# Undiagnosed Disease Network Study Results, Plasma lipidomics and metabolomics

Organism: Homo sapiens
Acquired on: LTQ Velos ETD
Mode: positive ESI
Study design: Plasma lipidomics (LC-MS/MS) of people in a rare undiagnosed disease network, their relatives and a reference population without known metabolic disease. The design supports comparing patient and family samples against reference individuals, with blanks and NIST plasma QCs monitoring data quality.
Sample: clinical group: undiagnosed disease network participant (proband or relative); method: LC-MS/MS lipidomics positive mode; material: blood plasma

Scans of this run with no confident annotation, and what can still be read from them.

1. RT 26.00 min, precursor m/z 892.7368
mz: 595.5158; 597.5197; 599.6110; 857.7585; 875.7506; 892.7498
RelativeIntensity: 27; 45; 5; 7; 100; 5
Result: Ion formula probably C57H98NO6+. This scan alone may not settle the call. Some main peaks are unassigned, so the spectrum may be mixed.

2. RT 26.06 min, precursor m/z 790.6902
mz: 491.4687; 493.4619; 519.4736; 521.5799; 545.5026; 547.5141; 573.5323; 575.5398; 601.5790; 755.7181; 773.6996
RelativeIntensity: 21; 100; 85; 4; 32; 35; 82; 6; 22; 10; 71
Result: Composition C49H92NO6+; not identified further. Likely class: Glycerolipids. This scan alone may not settle the call.

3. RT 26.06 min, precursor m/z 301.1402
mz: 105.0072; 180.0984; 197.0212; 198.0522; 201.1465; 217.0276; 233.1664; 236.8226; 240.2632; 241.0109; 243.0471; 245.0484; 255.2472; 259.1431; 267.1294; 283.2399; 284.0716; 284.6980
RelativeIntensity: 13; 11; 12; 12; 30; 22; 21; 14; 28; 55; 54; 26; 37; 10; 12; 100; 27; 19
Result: Ion formula probably C16H22NaO4+. This scan alone may not settle the call.

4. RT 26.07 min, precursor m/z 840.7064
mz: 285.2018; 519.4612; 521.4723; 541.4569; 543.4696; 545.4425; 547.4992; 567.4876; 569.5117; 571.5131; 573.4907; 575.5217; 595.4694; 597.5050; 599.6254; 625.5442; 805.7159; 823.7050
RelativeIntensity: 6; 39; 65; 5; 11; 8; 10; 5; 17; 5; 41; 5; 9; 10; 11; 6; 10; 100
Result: Ion formula probably C53H94NO6+. This scan alone may not settle the call.

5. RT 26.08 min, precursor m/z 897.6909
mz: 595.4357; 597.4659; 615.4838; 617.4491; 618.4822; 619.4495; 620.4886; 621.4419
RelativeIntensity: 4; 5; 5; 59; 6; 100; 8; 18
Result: Composition C57H94NaO6+; not identified further. This ion alone may not settle the call.

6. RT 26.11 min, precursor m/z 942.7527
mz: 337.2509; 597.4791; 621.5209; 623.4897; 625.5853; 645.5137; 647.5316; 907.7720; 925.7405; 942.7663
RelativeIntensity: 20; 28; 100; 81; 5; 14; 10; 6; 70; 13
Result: Ion formula probably C61H100NO6+.

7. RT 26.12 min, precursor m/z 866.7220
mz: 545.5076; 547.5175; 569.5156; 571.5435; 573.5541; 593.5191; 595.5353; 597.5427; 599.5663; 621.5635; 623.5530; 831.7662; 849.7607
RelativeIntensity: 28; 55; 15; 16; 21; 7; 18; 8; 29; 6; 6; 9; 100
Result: Composition C55H96NO6+; not identified further. This scan alone may not settle the call.

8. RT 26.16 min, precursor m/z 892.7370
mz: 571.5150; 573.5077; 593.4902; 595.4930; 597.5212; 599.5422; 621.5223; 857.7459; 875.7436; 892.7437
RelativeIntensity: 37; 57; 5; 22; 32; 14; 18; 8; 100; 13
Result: Fragment formulas: 595.4930 C36H67O6+, 573.5077 C34H69O6+. Ion formula probably C57H98NO6+.
